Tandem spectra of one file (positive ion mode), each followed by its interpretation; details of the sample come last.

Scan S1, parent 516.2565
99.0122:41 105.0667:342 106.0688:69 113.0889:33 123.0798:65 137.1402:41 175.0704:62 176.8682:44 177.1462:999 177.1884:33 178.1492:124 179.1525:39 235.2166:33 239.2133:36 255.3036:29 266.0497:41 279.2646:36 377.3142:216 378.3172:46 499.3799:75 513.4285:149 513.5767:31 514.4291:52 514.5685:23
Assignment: Likely formula C28H34O8 ([M+NH4]+, ion C28H38NO8+). This scan alone may not settle the call. Confidence 0.81. RT = 9.6 min.
Peak assignments: 123.0798 C8H11O+; 177.1462 C9H21O3+

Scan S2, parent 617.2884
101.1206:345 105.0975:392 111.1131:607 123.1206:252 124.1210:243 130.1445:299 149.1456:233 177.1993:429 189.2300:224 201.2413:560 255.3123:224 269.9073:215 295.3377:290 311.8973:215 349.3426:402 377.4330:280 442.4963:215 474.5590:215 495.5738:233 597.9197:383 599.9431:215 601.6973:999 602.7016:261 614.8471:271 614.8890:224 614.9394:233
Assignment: Best ion formula, uncertain: C31H46NaO11+. This ion alone may not settle the call. RT = 9.7 min

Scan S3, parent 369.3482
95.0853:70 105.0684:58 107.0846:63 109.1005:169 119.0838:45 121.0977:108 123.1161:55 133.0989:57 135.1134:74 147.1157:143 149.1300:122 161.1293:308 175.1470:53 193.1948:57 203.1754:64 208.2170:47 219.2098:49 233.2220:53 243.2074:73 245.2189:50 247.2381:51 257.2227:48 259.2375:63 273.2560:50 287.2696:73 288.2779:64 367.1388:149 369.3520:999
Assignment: Best ion formula, uncertain: C27H45+. Confidence 0.72. RT = 9.8 min.
Possible structures for C27H46O [M+H-H2O]+ (probability): Cholesterol, CC(C)CCCC(C)C1CCC2C3CC=C4CC(O)CCC4(C)C3CCC12C 0.10; not listed 0.90
Peak assignments: 95.0853 C7H11+; 105.0684 C8H9+; 107.0846 C8H11+; 109.1005 C8H13+; 119.0838 C9H11+; 123.1161 C9H15+; 133.0989 C10H13+; 147.1157 C11H15+; 149.1300 C11H17+; 175.1470 C13H19+; 193.1948 C14H25+; 219.2098 C16H27+; 243.2074 C18H27+; 247.2381 C18H31+; 257.2227 C19H29+; 259.2375 C19H31+; 273.2560 C20H33+ (C7H12 lost); 287.2696 C21H35+ (C6H10 lost); 369.3520 C27H45+ precursor

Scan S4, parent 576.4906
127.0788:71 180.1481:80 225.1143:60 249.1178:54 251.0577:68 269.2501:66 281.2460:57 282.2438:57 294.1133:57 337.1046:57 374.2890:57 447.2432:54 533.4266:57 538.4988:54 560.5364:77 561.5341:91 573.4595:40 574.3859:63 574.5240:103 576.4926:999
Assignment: Composition C34H67NNaO4+; not identified further. This ion alone may not settle the call. RT = 9.8 min

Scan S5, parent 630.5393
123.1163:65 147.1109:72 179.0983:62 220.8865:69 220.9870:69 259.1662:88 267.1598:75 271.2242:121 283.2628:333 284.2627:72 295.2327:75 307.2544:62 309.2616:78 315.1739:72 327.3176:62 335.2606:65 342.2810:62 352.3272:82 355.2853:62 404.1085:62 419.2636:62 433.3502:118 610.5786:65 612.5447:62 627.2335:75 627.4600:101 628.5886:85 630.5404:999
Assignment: Best ion formula, uncertain: C38H73NNaO4+. This ion alone may not settle the call. RT = 9.8 min

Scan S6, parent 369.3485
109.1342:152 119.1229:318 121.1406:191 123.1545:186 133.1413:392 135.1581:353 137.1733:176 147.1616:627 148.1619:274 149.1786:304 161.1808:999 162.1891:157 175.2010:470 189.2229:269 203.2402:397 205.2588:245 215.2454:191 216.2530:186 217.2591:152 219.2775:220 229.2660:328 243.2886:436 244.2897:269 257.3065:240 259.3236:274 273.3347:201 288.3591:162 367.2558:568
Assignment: Best ion formula, uncertain: C27H45+. This scan alone may not settle the call. Much of the strong signal is not assigned to this ion. RT = 9.8 min

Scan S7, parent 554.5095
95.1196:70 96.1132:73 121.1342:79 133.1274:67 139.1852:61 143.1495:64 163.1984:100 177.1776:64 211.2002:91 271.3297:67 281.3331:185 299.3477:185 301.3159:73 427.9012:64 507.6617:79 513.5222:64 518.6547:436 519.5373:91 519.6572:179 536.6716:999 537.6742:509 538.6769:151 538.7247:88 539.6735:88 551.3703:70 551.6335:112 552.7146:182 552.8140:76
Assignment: Composition C34H68NO4+; not identified further. This scan alone may not settle the call. Much of the strong signal is not assigned to this ion. RT = 9.8 min

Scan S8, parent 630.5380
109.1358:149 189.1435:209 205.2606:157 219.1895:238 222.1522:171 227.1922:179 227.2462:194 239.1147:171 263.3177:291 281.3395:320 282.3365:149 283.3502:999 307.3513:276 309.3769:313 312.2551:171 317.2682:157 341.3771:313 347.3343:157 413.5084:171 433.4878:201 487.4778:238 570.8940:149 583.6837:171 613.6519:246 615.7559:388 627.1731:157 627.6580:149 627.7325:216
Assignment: Best ion formula, uncertain: C38H73NNaO4+. This ion alone may not settle the call. Much of the strong signal is not assigned to this ion. RT = 9.8 min

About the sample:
Species: Homo sapiens
Acquired on: maXis
Study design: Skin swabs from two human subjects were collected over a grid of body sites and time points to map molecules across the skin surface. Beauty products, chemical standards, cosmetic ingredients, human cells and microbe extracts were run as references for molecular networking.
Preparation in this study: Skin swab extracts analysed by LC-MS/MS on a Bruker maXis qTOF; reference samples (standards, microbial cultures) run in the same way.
Sample: material: skin swab
Study: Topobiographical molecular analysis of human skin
